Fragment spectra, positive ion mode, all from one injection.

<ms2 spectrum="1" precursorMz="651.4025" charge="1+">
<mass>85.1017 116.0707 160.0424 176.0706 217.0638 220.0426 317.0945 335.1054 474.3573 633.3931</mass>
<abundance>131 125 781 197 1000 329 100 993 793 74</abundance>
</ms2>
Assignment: Fragments with one fitting formula: 116.0707 C5H10NO2+, 85.1017 C6H13+. RT = 4.3 min Energy setting: 25.

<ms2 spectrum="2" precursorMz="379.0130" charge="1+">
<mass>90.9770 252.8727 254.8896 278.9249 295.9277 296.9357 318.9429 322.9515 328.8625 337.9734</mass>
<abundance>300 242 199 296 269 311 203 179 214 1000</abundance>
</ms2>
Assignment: Reads as inorganic or metal-containing ion. (p = 0.80). RT = 4.3 min Energy setting: 25.

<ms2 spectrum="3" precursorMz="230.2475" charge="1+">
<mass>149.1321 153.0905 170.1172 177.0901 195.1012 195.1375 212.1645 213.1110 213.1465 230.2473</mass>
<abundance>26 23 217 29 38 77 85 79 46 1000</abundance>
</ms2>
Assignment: Tentative composition C14H32NO+. This spectrum alone may not be enough to confirm it. RT = 4.4 min Energy setting: 25.

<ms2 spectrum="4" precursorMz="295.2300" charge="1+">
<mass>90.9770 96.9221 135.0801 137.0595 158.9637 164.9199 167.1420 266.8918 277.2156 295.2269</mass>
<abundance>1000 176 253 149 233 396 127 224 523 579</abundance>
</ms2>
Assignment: Unknown. RT = 4.4 min Energy setting: 25.

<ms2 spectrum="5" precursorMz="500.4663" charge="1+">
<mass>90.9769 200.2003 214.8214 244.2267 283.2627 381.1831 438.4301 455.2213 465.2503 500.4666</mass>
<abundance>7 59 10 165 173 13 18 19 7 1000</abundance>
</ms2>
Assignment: Ion C30H62NO4+, likely [M+H]+ of C30H61NO4; structure open. (p = 0.74). RT = 4.5 min Energy setting: 25.
Peaks:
200.2003 C12H26NO+
244.2267 C14H30NO2+
283.2627 C18H35O2+
438.4301 C28H56NO2+ loss of C2H6O2
500.4666 precursor
Possible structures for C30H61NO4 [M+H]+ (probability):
CCCCCCCCCCCCCCCC(=O)OCCN(CCCCCCCC)CCOCCO (in silico), p=0.20
none of these, p=0.80

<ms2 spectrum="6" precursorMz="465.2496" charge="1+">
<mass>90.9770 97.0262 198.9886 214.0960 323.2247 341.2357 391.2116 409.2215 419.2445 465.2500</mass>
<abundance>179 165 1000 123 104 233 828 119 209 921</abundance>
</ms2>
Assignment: Mass differences fit CH2O2 to 419.2445. RT = 4.5 min Energy setting: 25.

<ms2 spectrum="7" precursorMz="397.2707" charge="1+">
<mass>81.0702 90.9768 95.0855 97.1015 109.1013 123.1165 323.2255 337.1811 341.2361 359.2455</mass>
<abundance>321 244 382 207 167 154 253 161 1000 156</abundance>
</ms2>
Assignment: Fragments with one fitting formula: 123.1165 C9H15+, 109.1013 C8H13+, 97.1015 C7H13+, 95.0855 C7H11+, 81.0702 C6H9+. RT = 4.5 min Energy setting: 25.

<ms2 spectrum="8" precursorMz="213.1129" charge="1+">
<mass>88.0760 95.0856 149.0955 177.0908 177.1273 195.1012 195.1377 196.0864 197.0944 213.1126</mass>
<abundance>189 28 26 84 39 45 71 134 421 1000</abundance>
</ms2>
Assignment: Ion C12H13N4+, likely [M+H]+ of C12H12N4; structure open. (p = 0.85). RT = 4.5 min Energy setting: 25.
Peaks:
196.0864 C12H10N3+ loss of NH3
197.0944 C12H11N3+•
213.1126 precursor
Possible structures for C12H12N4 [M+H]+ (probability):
carbazole-3,6,9-triamine, Nc1ccc2c(c1)c1cc(N)ccc1n2N, p=0.13
carbazole-2,7,9-triamine, Nc1ccc2c3ccc(N)cc3n(N)c2c1, p=0.10
5,10-dihydrophenazine-2,8-diamine, Nc1ccc2c(c1)Nc1cc(N)ccc1N2, p=0.05
biphenylene-2,3,6,7-tetramine, Nc1cc2c(cc1N)-c1cc(N)c(N)cc1-2, p=0.05
none of these, p=0.67

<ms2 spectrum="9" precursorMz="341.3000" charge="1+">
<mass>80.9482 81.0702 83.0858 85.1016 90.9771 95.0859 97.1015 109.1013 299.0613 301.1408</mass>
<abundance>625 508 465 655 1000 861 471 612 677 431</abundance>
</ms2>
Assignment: Fragments with one fitting formula: 109.1013 C8H13+, 97.1015 C7H13+, 95.0859 C7H11+, 85.1016 C6H13+, 83.0858 C6H11+, 81.0702 C6H9+. RT = 4.6 min Energy setting: 25.

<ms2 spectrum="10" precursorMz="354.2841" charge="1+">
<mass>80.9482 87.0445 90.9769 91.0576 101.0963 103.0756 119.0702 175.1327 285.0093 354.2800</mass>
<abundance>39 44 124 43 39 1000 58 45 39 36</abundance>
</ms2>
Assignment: Tentative composition C17H40NO6+. (p = 0.67). RT = 4.6 min Energy setting: 25.
Peaks:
87.0445 C4H7O2+
103.0756 C5H11O2+
119.0702 C5H11O3+
175.1327 C9H19O3+
Possible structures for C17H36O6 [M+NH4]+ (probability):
CCCCOCCOCCOCOCCOCCOCCCC, p=0.34
none of these, p=0.66

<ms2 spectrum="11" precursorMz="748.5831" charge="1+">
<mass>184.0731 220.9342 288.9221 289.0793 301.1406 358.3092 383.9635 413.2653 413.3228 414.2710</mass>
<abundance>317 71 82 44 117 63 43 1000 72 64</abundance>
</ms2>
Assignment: Tentative formulas, best first: C41H83NO8P+ 0.81. If right, neutral C41H82NO8P, [M+H]+. Assuming C41H83NO8P+: fragments: 413.2653 C19H42O7P+, 301.1406 C11H26O7P+, 184.0731 C5H15NO4P+. RT = 4.6 min Energy setting: 25.

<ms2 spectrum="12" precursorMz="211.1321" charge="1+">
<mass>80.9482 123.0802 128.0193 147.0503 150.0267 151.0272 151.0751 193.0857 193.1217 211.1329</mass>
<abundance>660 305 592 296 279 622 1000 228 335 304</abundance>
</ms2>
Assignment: Tentative composition C12H19O3+. (p = 0.84). RT = 4.8 min Energy setting: 25.
Peaks:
123.0802 C8H11O+ loss of C4H8O2
151.0751 C9H11O2+ loss of C3H8O
193.1217 C12H17O2+ loss of H2O
211.1329 precursor

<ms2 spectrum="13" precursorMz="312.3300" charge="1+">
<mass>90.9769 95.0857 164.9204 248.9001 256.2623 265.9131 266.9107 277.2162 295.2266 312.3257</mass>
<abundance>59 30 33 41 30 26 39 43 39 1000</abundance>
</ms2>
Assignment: Fragments with one fitting formula: 95.0857 C7H11+. RT = 4.9 min Energy setting: 25.

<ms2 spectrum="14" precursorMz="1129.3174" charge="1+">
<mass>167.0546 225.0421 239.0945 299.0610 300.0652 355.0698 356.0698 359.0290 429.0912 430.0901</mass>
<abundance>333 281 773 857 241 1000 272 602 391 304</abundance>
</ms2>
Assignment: Reads as siloxane background ion. (p = 0.95). RT = 5.0 min Energy setting: 25.

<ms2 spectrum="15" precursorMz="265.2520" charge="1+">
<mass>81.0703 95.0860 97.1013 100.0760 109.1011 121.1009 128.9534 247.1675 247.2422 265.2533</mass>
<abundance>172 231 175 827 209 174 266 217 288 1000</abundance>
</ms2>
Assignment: Ion formula C18H33O+; adduct and structure open. (p = 1.00) The spectrum may be mixed. RT = 5.0 min Energy setting: 25.
Peaks:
81.0703 C6H9+
95.0860 C7H11+
97.1013 C7H13+
109.1011 C8H13+
121.1009 C9H13+
247.2422 C18H31+ loss of H2O
265.2533 precursor

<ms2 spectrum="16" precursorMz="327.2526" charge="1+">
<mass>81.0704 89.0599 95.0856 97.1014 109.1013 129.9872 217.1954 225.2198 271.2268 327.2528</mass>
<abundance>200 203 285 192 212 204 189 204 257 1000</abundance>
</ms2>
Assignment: Ion formula C19H35O4+; adduct and structure open. A better scan would help confirm this. (p = 0.95). RT = 5.0 min Energy setting: 25.
Peaks:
81.0704 C6H9+
95.0856 C7H11+
97.1014 C7H13+
109.1013 C8H13+
217.1954 C16H25+
271.2268 C16H31O3+ loss of C3H4O
327.2528 precursor

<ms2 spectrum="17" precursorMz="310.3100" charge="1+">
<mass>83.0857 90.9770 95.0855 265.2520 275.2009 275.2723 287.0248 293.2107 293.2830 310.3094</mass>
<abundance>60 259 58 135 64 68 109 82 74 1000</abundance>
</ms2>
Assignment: Tentative composition C20H40NO+. RT = 5.1 min Energy setting: 25.

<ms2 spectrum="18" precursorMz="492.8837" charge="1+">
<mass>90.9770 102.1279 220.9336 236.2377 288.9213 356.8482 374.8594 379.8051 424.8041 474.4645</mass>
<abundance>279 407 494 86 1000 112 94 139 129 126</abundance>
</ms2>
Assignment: Reads as inorganic or metal-containing ion. (p = 0.80). RT = 5.1 min Energy setting: 25.

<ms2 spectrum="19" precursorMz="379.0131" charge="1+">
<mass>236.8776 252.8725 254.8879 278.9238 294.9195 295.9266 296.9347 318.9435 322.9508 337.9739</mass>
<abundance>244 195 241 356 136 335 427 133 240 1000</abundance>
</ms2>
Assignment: Reads as inorganic or metal-containing ion. (p = 0.80). RT = 5.1 min Energy setting: 25.

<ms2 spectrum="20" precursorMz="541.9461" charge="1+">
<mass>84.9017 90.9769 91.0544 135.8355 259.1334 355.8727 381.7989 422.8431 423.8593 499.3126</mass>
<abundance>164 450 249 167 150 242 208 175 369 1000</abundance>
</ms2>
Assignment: Reads as inorganic or metal-containing ion. (p = 0.65). RT = 5.1 min Energy setting: 25.

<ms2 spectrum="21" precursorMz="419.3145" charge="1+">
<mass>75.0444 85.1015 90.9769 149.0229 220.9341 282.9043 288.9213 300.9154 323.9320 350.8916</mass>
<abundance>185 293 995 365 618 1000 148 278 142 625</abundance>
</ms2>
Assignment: Ion formula C26H43O4+; adduct and structure open. Much of the strong signal is not assigned to this ion. The spectrum may be mixed. RT = 5.2 min Energy setting: 25.

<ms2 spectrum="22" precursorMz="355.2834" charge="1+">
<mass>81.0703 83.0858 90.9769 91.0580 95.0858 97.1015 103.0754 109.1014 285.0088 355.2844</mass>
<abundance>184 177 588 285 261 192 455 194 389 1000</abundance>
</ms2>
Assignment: Tentative composition C21H39O4+. This spectrum alone may not be enough to confirm it. RT = 5.2 min Energy setting: 25.

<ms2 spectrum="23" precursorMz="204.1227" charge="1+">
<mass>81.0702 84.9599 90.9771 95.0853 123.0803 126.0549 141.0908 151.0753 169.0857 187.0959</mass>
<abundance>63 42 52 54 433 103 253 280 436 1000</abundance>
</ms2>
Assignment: Ion C9H18NO4+, likely [M+NH4]+ of C9H14O4; structure open. (p = 0.86). RT = 5.2 min Energy setting: 25.
Peaks:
81.0702 C6H9+
95.0853 C7H11+
123.0803 C8H11O+ loss of CH7NO3
141.0908 C8H13O2+ loss of CH5NO2
151.0753 C9H11O2+ loss of 2 H2O + NH3
169.0857 C9H13O3+ loss of H2O + NH3
187.0959 C9H15O4+ loss of NH3

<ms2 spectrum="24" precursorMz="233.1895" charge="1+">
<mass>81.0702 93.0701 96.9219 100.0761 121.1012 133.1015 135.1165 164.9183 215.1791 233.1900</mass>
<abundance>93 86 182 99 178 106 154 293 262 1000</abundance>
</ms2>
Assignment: Ion formula C16H25O+; adduct and structure open. (p = 1.00). RT = 5.2 min Energy setting: 25.
Peaks:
81.0702 C6H9+
93.0701 C7H9+
121.1012 C9H13+
133.1015 C10H13+
135.1165 C10H15+ loss of C6H10O
215.1791 C16H23+ loss of H2O
233.1900 precursor

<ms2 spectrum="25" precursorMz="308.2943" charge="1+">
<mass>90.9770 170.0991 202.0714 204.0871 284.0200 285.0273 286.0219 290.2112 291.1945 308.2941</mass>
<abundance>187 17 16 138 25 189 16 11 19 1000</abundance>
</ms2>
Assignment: Tentative composition C20H38NO+. This spectrum alone may not be enough to confirm it. RT = 5.2 min Energy setting: 25.

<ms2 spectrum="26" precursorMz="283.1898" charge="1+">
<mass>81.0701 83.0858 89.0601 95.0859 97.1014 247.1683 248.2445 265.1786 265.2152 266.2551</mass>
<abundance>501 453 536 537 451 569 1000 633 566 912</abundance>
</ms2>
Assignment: Tentative composition C16H27O4+. The spectrum may be mixed. RT = 5.3 min Energy setting: 25.

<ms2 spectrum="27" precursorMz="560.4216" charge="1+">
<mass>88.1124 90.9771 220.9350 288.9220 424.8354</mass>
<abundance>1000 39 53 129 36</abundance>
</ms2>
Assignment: Fragments with one fitting formula: 88.1124 C5H14N+. Tentative formulas, best first: C34H59NO3P+ 0.19. RT = 5.4 min Energy setting: 25.

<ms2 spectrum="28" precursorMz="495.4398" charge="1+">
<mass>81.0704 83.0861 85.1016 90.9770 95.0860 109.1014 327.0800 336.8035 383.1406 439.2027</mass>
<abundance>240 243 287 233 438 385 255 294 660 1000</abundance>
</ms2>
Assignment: Tentative composition C31H59O4+. This spectrum alone may not be enough to confirm it. The spectrum may be mixed. RT = 5.4 min Energy setting: 25.

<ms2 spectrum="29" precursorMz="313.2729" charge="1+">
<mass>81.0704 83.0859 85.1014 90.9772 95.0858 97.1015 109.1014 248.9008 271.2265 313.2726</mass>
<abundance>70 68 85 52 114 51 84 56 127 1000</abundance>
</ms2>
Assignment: A weak lead: MG 16:0, C19H38O4, [M+H-H2O]+. (p = 0.69). RT = 5.4 min Energy setting: 25.
Peaks:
81.0704 C6H9+
83.0859 C6H11+
85.1014 C6H13+
95.0858 C7H11+
97.1015 C7H13+
109.1014 C8H13+
271.2265 C16H31O3+ loss of C3H6
313.2726 precursor

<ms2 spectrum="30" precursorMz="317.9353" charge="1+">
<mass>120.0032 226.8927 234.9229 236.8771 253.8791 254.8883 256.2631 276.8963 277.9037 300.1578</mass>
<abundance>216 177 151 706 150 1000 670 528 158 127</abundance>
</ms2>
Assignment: Reads as inorganic or metal-containing ion. (p = 0.80). RT = 5.5 min Energy setting: 25.

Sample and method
Organism or sample type: Homo sapiens
Instrument: ABI Sciex 6600 TripleTOF
This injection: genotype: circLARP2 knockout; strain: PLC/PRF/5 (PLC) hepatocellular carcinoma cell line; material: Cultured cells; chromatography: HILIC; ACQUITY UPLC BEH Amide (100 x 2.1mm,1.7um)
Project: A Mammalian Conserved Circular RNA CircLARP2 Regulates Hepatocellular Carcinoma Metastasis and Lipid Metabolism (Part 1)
